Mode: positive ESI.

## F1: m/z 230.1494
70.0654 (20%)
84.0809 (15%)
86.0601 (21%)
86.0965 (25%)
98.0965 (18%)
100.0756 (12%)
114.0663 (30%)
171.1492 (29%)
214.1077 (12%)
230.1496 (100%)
Best ion formula, uncertain: C10H20N3O3+. The call may need more than this one scan. (p = 0.53). Elutes at 28 s.
Annotated peaks: 70.0654 C4H8N+; 84.0809 C5H10N+; 86.0601 C4H8NO+; 86.0965 C5H12N+; 98.0965 C6H12N+; 100.0756 C5H10NO+; 114.0663 C4H8N3O+; 171.1492 C9H19N2O+ (loss of CHNO2); 230.1496 C10H20N3O3+ precursor

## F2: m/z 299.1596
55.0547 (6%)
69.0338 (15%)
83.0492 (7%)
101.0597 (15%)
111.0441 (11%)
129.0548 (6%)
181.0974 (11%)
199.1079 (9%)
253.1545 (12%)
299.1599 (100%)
Best ion formula, uncertain: C14H23N2O5+. This scan alone may not settle the call. (p = 0.81). Elutes at 29 s.
Annotated peaks: 55.0547 C4H7+; 69.0338 C4H5O+; 83.0492 C5H7O+; 101.0597 C5H9O2+; 111.0441 C6H7O2+; 129.0548 C6H9O3+; 181.0974 C9H13N2O2+; 199.1079 C9H15N2O3+; 253.1545 C13H21N2O3+ (loss of CH2O2); 299.1599 C14H23N2O5+ precursor

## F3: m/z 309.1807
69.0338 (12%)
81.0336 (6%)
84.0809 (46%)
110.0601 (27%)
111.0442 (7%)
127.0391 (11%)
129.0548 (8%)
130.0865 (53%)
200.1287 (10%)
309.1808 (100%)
Best ion formula, uncertain: C16H25N2O4+. (p = 0.81). Elutes at 32 s.
Annotated peaks: 69.0338 C4H5O+; 81.0336 C5H5O+; 84.0809 C5H10N+; 110.0601 C6H8NO+; 111.0442 C6H7O2+; 127.0391 C6H7O3+; 129.0548 C6H9O3+; 130.0865 C6H12NO2+; 200.1287 C10H18NO3+; 309.1808 C16H25N2O4+ precursor

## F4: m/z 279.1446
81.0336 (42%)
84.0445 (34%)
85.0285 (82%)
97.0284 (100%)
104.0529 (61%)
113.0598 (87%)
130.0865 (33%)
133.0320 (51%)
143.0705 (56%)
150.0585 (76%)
Fragments with one fitting formula: 143.0705 C7H11O3+, 130.0865 C6H12NO2+, 113.0598 C6H9O2+, 85.0285 C4H5O2+, 84.0445 C4H6NO+. Elutes at 32 s.

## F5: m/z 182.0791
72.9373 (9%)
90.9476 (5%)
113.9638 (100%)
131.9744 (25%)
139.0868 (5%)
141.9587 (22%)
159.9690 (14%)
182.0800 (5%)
Best ion formula, uncertain: C7H13NNaO3+. This ion alone may not settle the call. Much of the strong signal is not assigned to this ion. Elutes at 36 s.

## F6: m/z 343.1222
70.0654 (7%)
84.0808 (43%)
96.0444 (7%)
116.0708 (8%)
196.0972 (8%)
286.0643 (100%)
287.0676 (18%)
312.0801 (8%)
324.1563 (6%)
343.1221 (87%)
Tentatively CN1CCN(C2=Nc3ccccc3Nc3sc(C(=O)O)cc32)CC1 or a related isomer (C17H18N4O2S, [M+H]+). (p = 0.50). Elutes at 40 s.
Possible structures for C17H18N4O2S [M+H]+ (probability): 0.43 CN1CCN(C2=Nc3ccccc3Nc3sc(C(=O)O)cc32)CC1; 0.57 none of these
Annotated peaks: 70.0654 C4H8N+; 84.0808 C5H10N+; 96.0444 C5H6NO+; 116.0708 C5H10NO2+; 286.0643 C14H12N3O2S+ (loss of C3H7N); 312.0801 C16H14N3O2S+ (loss of CH5N); 343.1221 C17H19N4O2S+ precursor

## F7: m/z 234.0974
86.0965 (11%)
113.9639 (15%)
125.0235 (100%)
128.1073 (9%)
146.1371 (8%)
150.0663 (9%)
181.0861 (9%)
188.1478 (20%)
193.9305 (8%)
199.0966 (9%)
Ion C9H16NO6+, likely [M+NH4]+ of C9H12O6; structure open. This scan alone may not settle the call. (p = 0.80). Elutes at 45 s.
Possible structures for C9H12O6 [M+NH4]+ (probability): 0.07 O=C(O)c1ccc(COCC(O)CO)o1 (in silico); 0.03 O=C(OCC(O)CO)c1ccc(CO)o1 (in silico); 0.90 none of these
Annotated peaks: 125.0235 C6H5O3+

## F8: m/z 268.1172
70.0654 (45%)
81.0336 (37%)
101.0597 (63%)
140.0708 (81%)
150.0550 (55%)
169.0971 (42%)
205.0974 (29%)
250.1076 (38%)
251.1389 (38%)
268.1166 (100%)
Tentative formulas, best first: C13H18NO5+ (score 0.76, explains 76%). The first would be C13H17NO5 as [M+H]+. Under C13H18NO5+: assigned ions: 250.1076 C13H16NO4+, 150.0550 C8H8NO2+, 140.0708 C7H10NO2+, 101.0597 C5H9O2+, 81.0336 C5H5O+, 70.0654 C4H8N+. Losses from the precursor: H2O to 250.1076. Elutes at 46 s.

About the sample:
Sample origin: Homo sapiens
Instrument: Q Exactive
Sample metadata: method: positive mode, Q Exactive; clinical group: schizophrenia; material: stool
Dataset: Schizophrenia and aging study
Tags: Metabolomics, Stool, LC/MS
MassIVE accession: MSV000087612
